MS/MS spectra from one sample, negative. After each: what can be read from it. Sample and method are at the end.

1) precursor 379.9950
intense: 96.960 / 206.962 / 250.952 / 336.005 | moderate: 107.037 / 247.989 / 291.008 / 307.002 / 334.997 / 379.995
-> Neutral losses: CO2 to 336.005, C5H7NO3 to 250.952. It comes off at 286 s. Energy setting: 35.

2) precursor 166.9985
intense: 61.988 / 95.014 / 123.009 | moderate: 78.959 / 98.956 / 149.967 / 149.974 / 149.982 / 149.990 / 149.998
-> Composition C7H3O5-; not identified further. A better scan would help confirm this. (p = 0.96). It comes off at 199 s. Energy setting: 35.
Peaks: 95.014 = C5H3O2- (loss of C2O3)

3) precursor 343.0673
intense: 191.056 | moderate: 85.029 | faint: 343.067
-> Likely Theogallin, O=C(OC1CC(O)(C(=O)O)CC(O)C1O)c1cc(O)c(O)c(O)c1 or a close isomer (C14H16O10, [M-H]-). Likely class: Organooxygen compounds. (p = 0.79). It comes off at 249 s. Energy setting: 35.
Ranked candidates for C14H16O10 [M-H]-: 0.16 O=C(OC1(C(=O)O)CC(O)C(O)C(O)C1)c1cc(O)c(O)c(O)c1; 0.15 Theogallin, O=C(OC1CC(O)(C(=O)O)CC(O)C1O)c1cc(O)c(O)c(O)c1; 0.69 something else
Peaks: 343.067 = C14H15O10- (precursor); 191.056 = C7H11O6- (loss of C7H4O4); 85.029 = C4H5O2-

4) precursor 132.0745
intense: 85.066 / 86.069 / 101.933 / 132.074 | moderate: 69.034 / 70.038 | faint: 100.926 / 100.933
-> Not annotated. It comes off at 438 s. Energy setting: 35.

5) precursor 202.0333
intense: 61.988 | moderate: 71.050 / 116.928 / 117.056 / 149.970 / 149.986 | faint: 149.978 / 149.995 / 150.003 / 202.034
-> No confident match or formula. The spectrum may be mixed. It comes off at 319 s. Energy setting: 35.

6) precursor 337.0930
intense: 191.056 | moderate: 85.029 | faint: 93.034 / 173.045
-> [M-H]- of C16H18O8; best candidate, uncertain: O=C(C=Cc1ccc(O)cc1)OC1CC(O)(C(=O)O)CC(O)C1O. Likely class: Organooxygen compounds. (p = 0.59). It comes off at 445 s. Energy setting: 35.
Ranked candidates for C16H18O8 [M-H]-: 0.59 O=C(C=Cc1ccc(O)cc1)OC1CC(O)(C(=O)O)CC(O)C1O; 0.08 O=C(C=Cc1ccc(O)cc1)OC1(C(=O)O)CC(O)C(O)C(O)C1; 0.03 4-P-Coumaroylquinic acid, O=C(C=Cc1ccc(O)cc1)OC1C(O)CC(O)(C(=O)O)CC1O; 0.30 something else
Peaks: 191.056 = C7H11O6- (loss of C9H6O2); 173.045 = C7H9O5- (loss of C9H8O3); 85.029 = C4H5O2-

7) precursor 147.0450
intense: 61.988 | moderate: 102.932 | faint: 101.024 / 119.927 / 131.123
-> Best ion formula, uncertain: C9H7O2-. Another ion of the same compound would help confirm this. Much of the strong signal is not assigned to this ion. The spectrum may be mixed. It comes off at 462 s. Energy setting: 35.

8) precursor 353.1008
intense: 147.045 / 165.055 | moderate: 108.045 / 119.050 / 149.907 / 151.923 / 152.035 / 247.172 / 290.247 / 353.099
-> No annotation. It comes off at 459 s. Energy setting: 35.

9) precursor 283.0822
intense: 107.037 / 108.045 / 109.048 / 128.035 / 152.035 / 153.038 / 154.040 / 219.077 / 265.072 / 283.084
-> Neutral losses: H2O to 265.072, C5H7NO3 to 154.040. It comes off at 283 s. Energy setting: 35.

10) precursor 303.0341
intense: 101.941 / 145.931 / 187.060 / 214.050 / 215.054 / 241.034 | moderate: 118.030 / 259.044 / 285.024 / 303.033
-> Best ion formula, uncertain: C14H8NO7-. What was isolated is the M+1 isotope of that ion. It comes off at 444 s. Energy setting: 35.

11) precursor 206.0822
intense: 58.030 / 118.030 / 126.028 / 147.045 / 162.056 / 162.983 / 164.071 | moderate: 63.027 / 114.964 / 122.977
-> [M-H]- of C11H13NO3; best candidate, uncertain: N-acetylphenylalanine, CC(=O)NC(Cc1ccccc1)C(=O)O. Likely class: Carboxylic acids and derivatives. (p = 0.69). It comes off at 464 s. Energy setting: 35.
Ranked candidates for C11H13NO3 [M-H]-: 0.69 N-acetylphenylalanine, CC(=O)NC(Cc1ccccc1)C(=O)O; 0.31 something else
Peaks: 164.071 = C9H10NO2- (loss of C2H2O); 162.056 = C9H8NO2- (loss of C2H4O); 147.045 = C9H7O2- (loss of C2H5NO); 118.030 = C7H4NO- (loss of C4H8O2); 58.030 = C2H4NO- (loss of C9H8O2)

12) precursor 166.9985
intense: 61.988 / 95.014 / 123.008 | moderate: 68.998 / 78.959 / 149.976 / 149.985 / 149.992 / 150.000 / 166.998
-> Composition C7H3O5-; not identified further. A better scan would help confirm this. (p = 0.96). It comes off at 231 s. Energy setting: 35.
Peaks: 166.998 = C7H3O5- (precursor); 95.014 = C5H3O2- (loss of C2O3); 68.998 = C3HO2- (loss of C4H2O3)

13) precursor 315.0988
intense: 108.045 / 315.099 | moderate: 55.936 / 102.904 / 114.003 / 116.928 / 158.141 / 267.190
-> Formula candidates: C16H15N2O5-, score 0.45. It comes off at 375 s. Energy setting: 35.

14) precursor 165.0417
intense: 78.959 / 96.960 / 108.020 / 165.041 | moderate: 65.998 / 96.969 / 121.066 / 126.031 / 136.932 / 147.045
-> Composition C6H5N4O2-; not identified further. Much of the strong signal is not assigned to this ion. It comes off at 274 s. Energy setting: 35.

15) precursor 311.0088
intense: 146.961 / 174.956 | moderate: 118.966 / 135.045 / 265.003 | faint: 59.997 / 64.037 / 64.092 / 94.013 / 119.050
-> Reads as inorganic or metal-containing ion. (p = 0.80) The spectrum may be mixed. It comes off at 338 s. Energy setting: 35.

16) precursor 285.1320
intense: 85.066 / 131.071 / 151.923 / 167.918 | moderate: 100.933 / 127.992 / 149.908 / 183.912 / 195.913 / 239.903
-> Unknown. It comes off at 441 s. Energy setting: 35.

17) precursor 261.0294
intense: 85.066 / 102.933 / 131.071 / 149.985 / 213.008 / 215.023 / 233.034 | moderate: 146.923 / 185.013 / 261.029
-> Neutral losses: CO to 233.034, CH2O2 to 215.023. It comes off at 436 s. Energy setting: 35.

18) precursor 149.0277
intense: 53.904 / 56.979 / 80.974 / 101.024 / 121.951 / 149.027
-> Best ion formula, uncertain: C5H9O3S-. Much of the strong signal is not assigned to this ion. It comes off at 312 s. Energy setting: 35.

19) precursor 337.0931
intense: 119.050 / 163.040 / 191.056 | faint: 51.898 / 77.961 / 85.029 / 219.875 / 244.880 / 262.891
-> Likely O=C(C=Cc1ccc(O)cc1)OC1CC(O)(C(=O)O)CC(O)C1O (C16H18O8, [M-H]-). Likely class: Organooxygen compounds. (p = 0.86). It comes off at 356 s. Energy setting: 35.
Ranked candidates for C16H18O8 [M-H]-: 0.86 O=C(C=Cc1ccc(O)cc1)OC1CC(O)(C(=O)O)CC(O)C1O; 0.14 something else
Peaks: 191.056 = C7H11O6- quinate; 163.040 = C9H7O3- coumarate; 119.050 = C8H7O-; 85.029 = C4H5O2-

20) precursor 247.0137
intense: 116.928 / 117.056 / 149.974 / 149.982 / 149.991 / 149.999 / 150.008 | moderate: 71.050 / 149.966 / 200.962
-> No confident match or formula. It comes off at 320 s. Energy setting: 35.

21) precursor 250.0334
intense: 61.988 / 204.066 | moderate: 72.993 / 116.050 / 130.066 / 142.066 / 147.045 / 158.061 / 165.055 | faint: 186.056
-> Unassigned. It comes off at 457 s. Energy setting: 35.

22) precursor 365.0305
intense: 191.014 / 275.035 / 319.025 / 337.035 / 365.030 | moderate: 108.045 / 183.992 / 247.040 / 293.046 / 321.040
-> Neutral losses: CO to 337.035, CO2 to 321.040, CH2O2 to 319.025. It comes off at 285 s. Energy setting: 35.

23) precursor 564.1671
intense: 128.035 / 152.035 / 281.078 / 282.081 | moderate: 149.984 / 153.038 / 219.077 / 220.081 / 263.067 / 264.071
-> Unknown. It comes off at 285 s. Energy setting: 35.

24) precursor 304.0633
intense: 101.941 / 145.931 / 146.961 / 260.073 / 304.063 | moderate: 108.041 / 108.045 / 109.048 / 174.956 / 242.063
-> Neutral losses: CO2 to 260.073. It comes off at 286 s. Energy setting: 35.

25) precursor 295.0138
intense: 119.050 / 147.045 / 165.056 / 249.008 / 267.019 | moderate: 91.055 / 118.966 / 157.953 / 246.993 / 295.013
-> Neutral losses: CO to 267.019, CH2O2 to 249.008. Formula candidates: C9H13O7P2-, score 0.36. It comes off at 457 s. Energy setting: 35.

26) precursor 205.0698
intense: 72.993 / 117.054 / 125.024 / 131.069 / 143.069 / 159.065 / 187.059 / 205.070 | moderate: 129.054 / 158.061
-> Composition C11H10NO3-; not identified further. What was isolated is the M+1 isotope of that ion. It comes off at 459 s. Energy setting: 35.

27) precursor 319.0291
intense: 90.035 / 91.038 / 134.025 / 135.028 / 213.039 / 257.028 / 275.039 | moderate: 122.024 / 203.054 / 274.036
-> Composition C14H8NO8-; not identified further. What was isolated is the M+1 isotope of that ion. It comes off at 436 s. Energy setting: 35.

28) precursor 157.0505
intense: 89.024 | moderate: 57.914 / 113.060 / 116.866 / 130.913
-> Ion C7H9O4-, likely [M-H]- of C7H10O4; structure open. (p = 0.74). It comes off at 467 s. Energy setting: 35.
Peaks: 113.060 = C6H9O2- (loss of CO2); 89.024 = C3H5O3- (loss of C4H4O)

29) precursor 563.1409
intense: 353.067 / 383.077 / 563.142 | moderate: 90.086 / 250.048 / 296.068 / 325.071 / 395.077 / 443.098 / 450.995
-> Ion C26H27O14-, likely [M-H]- of C26H28O14; structure open. Likely class: Flavonoids. (p = 0.96). It comes off at 449 s. Energy setting: 35.
Ranked candidates for C26H28O14 [M-H]-: 0.30 Schaftoside, O=c1cc(-c2ccc(O)cc2)oc2c(C3OCC(O)C(O)C3O)c(O)c(C3OC(CO)C(O)C(O)C3O)c(O)c12; 0.08 O=c1c(C2OCC(O)C(O)C2O)c(-c2ccc(O)cc2)oc2cc(O)c(C3OC(CO)C(O)C(O)C3O)c(O)c12; 0.07 Isoschaftoside, O=c1cc(-c2ccc(O)cc2)oc2c(C3OC(CO)C(O)C(O)C3O)c(O)c(C3OCC(O)C(O)C3O)c(O)c12; 0.06 O=c1c(C2OCC(O)C(O)C2O)c(-c2ccc(O)cc2)oc2c(C3OC(CO)C(O)C(O)C3O)c(O)cc(O)c12; 0.49 something else
Peaks: 563.142 = C26H27O14- (precursor); 443.098 = C22H19O10- (loss of C4H8O4); 395.077 = C21H15O8- (loss of C5H12O6); 383.077 = C20H15O8- (loss of C6H12O6); 353.067 = C19H13O7-; 325.071 = C18H13O6-; 296.068 = C17H12O5-•; 250.048 = C12H10O6-•

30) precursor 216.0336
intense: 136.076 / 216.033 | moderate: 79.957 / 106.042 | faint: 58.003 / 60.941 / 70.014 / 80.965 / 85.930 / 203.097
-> Likely Tyramine O-sulfate, NCCc1ccc(OS(=O)(=O)O)cc1 (C8H11NO4S, [M-H]-). Likely class: Organic sulfuric acids and derivatives. (p = 0.73). It comes off at 183 s. Energy setting: 35.
Ranked candidates for C8H11NO4S [M-H]-: 0.73 Tyramine O-sulfate, NCCc1ccc(OS(=O)(=O)O)cc1; 0.04 m-tyramine sulfate, NCCc1cccc(OS(=O)(=O)O)c1; 0.23 something else
Peaks: 216.033 = C8H10NO4S- (precursor); 136.076 = C8H10NO- (loss of SO3); 106.042 = C7H6O-•; 80.965 = HO3S- (loss of C8H9NO)

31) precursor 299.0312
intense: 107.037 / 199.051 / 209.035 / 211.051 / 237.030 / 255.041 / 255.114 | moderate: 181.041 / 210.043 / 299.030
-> Ion C14H7N2O6-, likely [M-H]- of C14H8N2O6; structure open. Likely class: Diazanaphthalenes. (p = 0.94). It comes off at 449 s. Energy setting: 35.
Ranked candidates for C14H8N2O6 [M-H]-: 0.50 Cinnabarinic acid, Nc1c(C(=O)O)c2nc3c(C(=O)O)cccc3oc-2cc1=O; 0.50 something else
Peaks: 299.030 = C14H7N2O6- (precursor); 255.041 = C13H7N2O4- (loss of CO2); 211.051 = C12H7N2O2- (loss of C2O4); 199.051 = C11H7N2O2- (loss of C3O4)

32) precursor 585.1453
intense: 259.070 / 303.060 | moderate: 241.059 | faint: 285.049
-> Formula candidates: C19H30N4O15P-, score 0.46. It comes off at 285 s. Energy setting: 35.

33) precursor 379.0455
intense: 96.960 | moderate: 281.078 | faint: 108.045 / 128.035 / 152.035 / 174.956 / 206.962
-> Formula candidates: C12H15N2O10S-, score 0.77. Top candidate: [M-H]- of C12H16N2O10S. If C12H15N2O10S-: fragment formulas: 281.078 C12H13N2O6-, 96.960 HO4S-. It comes off at 283 s. Energy setting: 35.

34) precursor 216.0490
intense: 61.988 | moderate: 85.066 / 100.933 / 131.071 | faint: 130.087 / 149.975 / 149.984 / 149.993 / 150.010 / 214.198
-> Best ion formula, uncertain: C6H11NNaO6-. Another ion of the same compound would help confirm this. (p = 0.76). It comes off at 434 s. Energy setting: 35.
Peaks: 85.066 = C5H9O- (loss of CH2NNaO5)

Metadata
Species: Homo sapiens
MS platform: Thermo Fusion Tribrid Orbitrap
Sample metadata: treatment: before FMT-AID; material: colon biopsy; clinical group: ulcerative colitis; chromatography: Reversed phase; ACQUITY UPLC CSH C18 (100 x 1 mm, 1.7 um); factor: Pre-FMT; sample source: Biopsy
Data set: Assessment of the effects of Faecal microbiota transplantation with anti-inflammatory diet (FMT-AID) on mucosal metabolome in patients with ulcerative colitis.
